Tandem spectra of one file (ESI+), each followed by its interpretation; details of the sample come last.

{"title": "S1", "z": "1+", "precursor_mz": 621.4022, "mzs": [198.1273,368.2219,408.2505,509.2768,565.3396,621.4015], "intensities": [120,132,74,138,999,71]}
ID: Not annotated. Retention time: 621 s.

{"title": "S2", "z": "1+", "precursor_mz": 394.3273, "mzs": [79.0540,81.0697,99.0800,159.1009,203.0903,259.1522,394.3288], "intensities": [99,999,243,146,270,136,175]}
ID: Fragments with one fitting formula: 159.1009 C8H15O3+, 99.0800 C6H11O+, 81.0697 C6H9+, 79.0540 C6H7+. Retention time: 623 s.

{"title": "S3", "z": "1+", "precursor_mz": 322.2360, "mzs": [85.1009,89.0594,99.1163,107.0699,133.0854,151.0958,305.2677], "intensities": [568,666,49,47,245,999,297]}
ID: Fragments with one fitting formula: 133.0854 C6H13O3+, 89.0594 C4H9O2+, 85.1009 C6H13+. Commonly read as 133.0854 (polyethylene glycol unit), 89.0594 (polyethylene glycol unit), though other structures fit. Retention time: 621 s.

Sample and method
Source given for the study: environmental samples
Acquired on: Q Exactive
Study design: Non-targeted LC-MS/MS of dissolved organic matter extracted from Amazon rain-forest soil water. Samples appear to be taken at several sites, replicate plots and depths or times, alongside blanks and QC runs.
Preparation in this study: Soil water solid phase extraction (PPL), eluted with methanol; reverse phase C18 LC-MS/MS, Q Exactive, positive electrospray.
This injection: extract: solid phase extraction (PPL), methanol; method: C18 reverse phase, positive mode, Q Exactive; material: soil dissolved organic matter; setting: Amazon rain-forest soil
Project: Soil DOM
